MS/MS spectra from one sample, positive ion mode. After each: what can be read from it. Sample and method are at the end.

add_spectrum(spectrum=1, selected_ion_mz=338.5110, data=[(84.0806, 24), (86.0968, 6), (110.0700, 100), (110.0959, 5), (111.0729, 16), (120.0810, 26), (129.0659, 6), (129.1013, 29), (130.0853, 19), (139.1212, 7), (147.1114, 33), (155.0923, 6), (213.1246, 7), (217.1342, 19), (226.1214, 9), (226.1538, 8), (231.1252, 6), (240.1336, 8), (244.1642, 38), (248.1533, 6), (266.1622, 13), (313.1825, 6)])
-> Low-mass fragments fit 86.0968 C5H12N+, 84.0806 C5H10N+. Observed at 177 s.

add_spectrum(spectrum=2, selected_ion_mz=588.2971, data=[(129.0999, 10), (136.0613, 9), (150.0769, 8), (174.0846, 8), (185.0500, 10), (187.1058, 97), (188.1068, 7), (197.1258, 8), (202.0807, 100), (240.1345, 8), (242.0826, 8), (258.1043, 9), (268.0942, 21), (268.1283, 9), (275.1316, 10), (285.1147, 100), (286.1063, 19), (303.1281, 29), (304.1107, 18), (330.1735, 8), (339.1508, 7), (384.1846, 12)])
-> Ion C24H42N7O10+, likely [M+H]+ of C24H41N7O10; structure open. Class: Carboxylic acids and derivatives. Observed at 161 s.

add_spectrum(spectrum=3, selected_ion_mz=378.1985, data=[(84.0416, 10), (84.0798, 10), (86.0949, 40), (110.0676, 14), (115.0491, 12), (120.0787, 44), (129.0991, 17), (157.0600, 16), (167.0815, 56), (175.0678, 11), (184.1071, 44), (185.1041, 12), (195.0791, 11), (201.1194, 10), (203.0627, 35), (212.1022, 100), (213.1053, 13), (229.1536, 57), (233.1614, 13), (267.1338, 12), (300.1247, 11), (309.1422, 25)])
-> Reads as magnesium adduct ion (MgC18H30N2O5+). Observed at 213 s.

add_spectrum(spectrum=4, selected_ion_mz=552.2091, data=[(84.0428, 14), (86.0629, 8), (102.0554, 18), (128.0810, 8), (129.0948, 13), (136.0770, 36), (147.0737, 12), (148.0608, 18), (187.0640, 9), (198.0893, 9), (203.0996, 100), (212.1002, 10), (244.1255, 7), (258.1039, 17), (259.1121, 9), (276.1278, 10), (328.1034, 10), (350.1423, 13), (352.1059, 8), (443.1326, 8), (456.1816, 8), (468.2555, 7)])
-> Tentatively O=C(O)CN1CCN(CC(=O)O)CCN(CC(=O)O)C(Cc2ccc(N=C=S)cc2)CN(CC(=O)O)CC1 (C24H33N5O8S, [M+H]+). Observed at 163 s.
Possible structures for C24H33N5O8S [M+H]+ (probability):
O=C(O)CN1CCN(CC(=O)O)CCN(CC(=O)O)C(Cc2ccc(N=C=S)cc2)CN(CC(=O)O)CC1: 0.54
other: 0.46

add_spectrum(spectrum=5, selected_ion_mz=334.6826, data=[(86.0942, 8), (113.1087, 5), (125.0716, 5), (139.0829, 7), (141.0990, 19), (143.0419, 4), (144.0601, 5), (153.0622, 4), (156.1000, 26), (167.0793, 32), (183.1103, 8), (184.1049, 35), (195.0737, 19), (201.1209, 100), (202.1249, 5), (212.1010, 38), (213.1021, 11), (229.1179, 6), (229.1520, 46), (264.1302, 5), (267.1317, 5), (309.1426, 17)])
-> Low-mass fragments fit 125.0716 C6H9N2O+, 86.0942 C5H12N+. Observed at 212 s.

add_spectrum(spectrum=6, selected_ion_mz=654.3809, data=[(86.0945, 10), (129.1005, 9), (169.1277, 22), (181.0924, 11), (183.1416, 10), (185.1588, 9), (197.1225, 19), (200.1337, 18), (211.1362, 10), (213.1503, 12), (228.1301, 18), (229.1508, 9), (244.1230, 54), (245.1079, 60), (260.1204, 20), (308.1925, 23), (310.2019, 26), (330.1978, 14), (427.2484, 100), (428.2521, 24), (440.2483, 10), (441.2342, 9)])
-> Ion formula probably C31H53N6O9+. The selected precursor is its M+1 isotope peak. Observed at 207 s.

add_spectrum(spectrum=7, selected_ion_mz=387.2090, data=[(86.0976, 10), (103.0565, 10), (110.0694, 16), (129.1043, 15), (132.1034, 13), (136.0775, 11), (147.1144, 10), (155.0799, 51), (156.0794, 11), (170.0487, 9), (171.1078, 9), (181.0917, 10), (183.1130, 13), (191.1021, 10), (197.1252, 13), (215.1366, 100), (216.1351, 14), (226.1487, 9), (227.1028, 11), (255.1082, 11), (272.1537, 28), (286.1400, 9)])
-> Low-mass fragments fit 86.0976 C5H12N+. Observed at 183 s.

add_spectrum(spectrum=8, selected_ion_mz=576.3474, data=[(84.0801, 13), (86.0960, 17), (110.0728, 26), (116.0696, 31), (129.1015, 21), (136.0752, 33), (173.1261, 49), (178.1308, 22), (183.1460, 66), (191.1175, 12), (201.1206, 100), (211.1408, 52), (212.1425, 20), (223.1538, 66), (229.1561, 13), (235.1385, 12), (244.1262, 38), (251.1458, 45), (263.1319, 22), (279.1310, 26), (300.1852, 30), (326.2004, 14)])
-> Ion formula probably C28H46N7O6+. Observed at 210 s.
Possible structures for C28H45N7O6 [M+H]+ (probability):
CC(C)CC(NC(=O)C1CCCN1C(=O)C(CC(C)C)NC(=O)C(N)Cc1cnc[nH]1)C(=O)N1CCCC1C(=O)O: 0.27
CC(C)CC(N)C(=O)NC(Cc1cnc[nH]1)C(=O)N1CCCC1C(=O)NC(CC(C)C)C(=O)N1CCCC1C(=O)O (in silico): 0.03
other: 0.70

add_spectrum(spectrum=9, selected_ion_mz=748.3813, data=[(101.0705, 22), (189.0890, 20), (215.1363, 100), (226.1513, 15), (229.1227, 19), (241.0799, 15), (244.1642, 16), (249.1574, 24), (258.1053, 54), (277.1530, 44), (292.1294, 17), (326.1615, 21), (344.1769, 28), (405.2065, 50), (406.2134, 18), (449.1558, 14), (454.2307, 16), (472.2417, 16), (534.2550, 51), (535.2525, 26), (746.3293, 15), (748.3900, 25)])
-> Low-mass fragments fit 101.0705 C4H9N2O+. Observed at 194 s.

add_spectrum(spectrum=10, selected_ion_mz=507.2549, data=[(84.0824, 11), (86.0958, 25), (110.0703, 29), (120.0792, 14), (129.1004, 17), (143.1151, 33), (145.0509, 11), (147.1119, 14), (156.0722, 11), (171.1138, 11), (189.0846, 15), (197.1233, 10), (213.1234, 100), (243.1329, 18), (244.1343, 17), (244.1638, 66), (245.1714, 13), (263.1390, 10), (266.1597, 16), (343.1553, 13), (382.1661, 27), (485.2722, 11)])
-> Low-mass fragments fit 86.0958 C5H12N+. Observed at 180 s.

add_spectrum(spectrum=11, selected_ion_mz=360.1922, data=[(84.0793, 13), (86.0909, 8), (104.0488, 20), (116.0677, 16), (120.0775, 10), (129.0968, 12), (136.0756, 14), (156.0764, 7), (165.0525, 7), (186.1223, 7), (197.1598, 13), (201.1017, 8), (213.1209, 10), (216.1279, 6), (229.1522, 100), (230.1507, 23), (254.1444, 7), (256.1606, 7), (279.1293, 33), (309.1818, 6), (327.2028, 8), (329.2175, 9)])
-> Ion C16H30N3O4S+, likely [M+H]+ of C16H29N3O4S; structure open. This scan alone may not settle the call. Observed at 195 s.
Possible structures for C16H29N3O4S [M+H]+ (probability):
Met-Pro-Ile, CCC(C)C(NC(=O)C1CCCN1C(=O)C(N)CCSC)C(=O)O: 0.21
Met-Pro-Leu, CSCCC(N)C(=O)N1CCCC1C(=O)NC(CC(C)C)C(=O)O: 0.17
other: 0.62

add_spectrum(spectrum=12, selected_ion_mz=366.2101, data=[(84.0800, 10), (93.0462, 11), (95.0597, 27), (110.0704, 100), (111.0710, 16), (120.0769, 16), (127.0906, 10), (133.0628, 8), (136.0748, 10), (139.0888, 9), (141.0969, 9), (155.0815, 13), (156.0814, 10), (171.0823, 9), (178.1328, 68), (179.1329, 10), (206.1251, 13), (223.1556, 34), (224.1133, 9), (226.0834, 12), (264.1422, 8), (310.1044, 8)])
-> Ion formula probably C17H28N5O4+. The call may need more than this one scan. Observed at 166 s.
Possible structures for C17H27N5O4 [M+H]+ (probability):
CCC(C)C(NC(=O)C(N)Cc1cnc[nH]1)C(=O)N1CCCC1C(=O)O: 0.07
CC(C)CC(NC(=O)C(N)Cc1cnc[nH]1)C(=O)N1CCCC1C(=O)O: 0.04
other: 0.89

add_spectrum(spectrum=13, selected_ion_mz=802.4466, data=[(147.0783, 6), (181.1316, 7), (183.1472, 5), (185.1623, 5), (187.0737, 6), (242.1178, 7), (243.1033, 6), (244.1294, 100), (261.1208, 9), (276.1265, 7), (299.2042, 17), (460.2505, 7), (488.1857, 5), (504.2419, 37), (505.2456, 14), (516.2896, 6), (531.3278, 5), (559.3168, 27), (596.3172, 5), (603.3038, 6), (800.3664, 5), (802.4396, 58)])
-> Ion formula probably C38H60N9O10+. This scan alone may not settle the call. Observed at 175 s.
Possible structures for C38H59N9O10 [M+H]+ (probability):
CC(NC(=O)C(N)CCCCN)C(=O)NC(C(=O)N1CCCC1C(=O)NC(Cc1ccc(O)cc1)C(=O)N1CCCC1C(=O)NC(CCC(N)=O)C(=O)O)C(C)C: 0.25
other: 0.75

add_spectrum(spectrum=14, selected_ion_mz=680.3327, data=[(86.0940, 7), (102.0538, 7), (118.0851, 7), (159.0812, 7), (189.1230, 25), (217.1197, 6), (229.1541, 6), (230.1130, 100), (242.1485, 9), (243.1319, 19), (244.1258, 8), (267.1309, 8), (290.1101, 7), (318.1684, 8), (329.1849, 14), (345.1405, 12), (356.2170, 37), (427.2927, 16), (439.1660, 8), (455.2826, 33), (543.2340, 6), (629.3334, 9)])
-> Low-mass fragments fit 118.0851 C5H12NO2+, 102.0538 C4H8NO2+, 86.0940 C5H12N+. Observed at 208 s.

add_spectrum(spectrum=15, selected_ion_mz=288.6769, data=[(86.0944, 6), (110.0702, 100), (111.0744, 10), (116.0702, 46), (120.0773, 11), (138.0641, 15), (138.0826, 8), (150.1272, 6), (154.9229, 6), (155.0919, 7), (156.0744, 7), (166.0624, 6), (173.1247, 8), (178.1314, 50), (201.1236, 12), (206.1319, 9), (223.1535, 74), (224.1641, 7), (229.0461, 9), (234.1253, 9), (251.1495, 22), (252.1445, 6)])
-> Low-mass fragments fit 86.0944 C5H12N+. Observed at 209 s.

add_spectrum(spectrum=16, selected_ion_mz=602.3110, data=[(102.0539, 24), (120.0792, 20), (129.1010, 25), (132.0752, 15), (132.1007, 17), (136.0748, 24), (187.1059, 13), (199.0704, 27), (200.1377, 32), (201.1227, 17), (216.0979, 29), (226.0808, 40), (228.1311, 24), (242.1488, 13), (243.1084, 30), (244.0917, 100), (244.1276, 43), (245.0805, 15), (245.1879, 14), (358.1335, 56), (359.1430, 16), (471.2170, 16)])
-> Ion C25H44N7O10+, likely [M+H]+ of C25H43N7O10; structure open. Observed at 208 s.
Possible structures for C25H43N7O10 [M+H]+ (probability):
CC(C)CC(NC(=O)C(CC(C)C)NC(=O)C(CC(N)=O)NC(=O)C(CCC(=O)O)NC(=O)C(N)CC(N)=O)C(=O)O: 0.12
other: 0.88

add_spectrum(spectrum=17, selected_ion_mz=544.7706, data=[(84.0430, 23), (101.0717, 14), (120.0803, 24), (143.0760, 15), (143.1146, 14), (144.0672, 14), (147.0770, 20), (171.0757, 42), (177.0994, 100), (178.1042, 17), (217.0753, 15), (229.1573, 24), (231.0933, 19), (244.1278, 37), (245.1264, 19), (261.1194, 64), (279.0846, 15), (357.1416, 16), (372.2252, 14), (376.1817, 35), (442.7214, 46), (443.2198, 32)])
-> Low-mass fragments fit 120.0803 C8H10N+, 101.0717 C4H9N2O+. Observed at 186 s.

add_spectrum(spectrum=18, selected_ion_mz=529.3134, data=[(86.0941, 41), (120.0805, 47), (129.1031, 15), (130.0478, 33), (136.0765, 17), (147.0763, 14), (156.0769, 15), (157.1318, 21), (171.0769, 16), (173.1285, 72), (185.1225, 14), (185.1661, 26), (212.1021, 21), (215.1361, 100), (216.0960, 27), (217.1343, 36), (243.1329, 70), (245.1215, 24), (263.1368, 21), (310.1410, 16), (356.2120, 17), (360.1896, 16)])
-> Low-mass fragments fit 129.1031 C6H13N2O+, 86.0941 C5H12N+. Observed at 211 s.

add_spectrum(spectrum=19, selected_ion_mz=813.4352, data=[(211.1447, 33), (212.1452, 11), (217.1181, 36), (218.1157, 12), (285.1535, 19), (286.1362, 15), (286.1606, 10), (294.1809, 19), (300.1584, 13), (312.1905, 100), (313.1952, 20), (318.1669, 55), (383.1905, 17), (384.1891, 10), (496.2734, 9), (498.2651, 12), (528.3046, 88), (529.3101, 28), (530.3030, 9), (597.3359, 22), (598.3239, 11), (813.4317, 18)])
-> Ion C36H61N8O13+, likely [M+H]+ of C36H60N8O13; structure open. This scan alone may not settle the call. Observed at 194 s.

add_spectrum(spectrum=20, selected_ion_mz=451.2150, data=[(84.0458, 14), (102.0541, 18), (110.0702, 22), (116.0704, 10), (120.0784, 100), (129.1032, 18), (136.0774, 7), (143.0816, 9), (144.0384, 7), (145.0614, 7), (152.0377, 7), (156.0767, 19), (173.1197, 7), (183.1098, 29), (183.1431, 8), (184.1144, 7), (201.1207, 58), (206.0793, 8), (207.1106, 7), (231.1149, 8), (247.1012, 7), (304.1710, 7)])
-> Ion C21H31N4O7+, likely [M+H]+ of C21H30N4O7; structure open. Observed at 178 s.
Possible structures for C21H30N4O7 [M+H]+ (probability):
CC(C)C(NC(=O)C(N)CCC(=O)O)C(=O)NC(Cc1ccccc1)C(=O)NCC(=O)O (in silico): 0.09
CC(C)C(NC(=O)C(N)CCC(=O)O)C(=O)NCC(=O)NC(Cc1ccccc1)C(=O)O (in silico): 0.04
other: 0.87

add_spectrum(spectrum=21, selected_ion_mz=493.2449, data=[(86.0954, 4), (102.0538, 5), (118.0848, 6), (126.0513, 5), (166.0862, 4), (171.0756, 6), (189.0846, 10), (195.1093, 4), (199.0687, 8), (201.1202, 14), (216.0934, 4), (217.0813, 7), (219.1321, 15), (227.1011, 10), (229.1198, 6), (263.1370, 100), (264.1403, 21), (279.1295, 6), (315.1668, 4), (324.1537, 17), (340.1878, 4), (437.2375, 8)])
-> Low-mass fragments fit 118.0848 C5H12NO2+, 102.0538 C4H8NO2+. Observed at 201 s.

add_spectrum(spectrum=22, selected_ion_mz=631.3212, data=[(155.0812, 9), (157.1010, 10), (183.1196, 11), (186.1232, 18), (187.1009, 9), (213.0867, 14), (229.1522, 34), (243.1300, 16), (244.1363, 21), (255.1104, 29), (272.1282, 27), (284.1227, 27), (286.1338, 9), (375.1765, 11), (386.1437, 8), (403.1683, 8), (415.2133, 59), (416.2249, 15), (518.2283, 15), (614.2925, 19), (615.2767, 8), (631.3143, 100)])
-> Precursor loses NH3 to 614.2925. Candidate ion formulas, none certain: C30H51N2O10S+, score 0.10. Observed at 187 s.

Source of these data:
Sample origin: Mus musculus
Instrument: maXis
Preparation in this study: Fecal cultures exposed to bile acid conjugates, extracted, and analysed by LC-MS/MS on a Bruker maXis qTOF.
Material: fecal culture
Method: LC-MS maXis
Treatment: Ile-conjugated bile acid
Dose: 50 uM
Dataset: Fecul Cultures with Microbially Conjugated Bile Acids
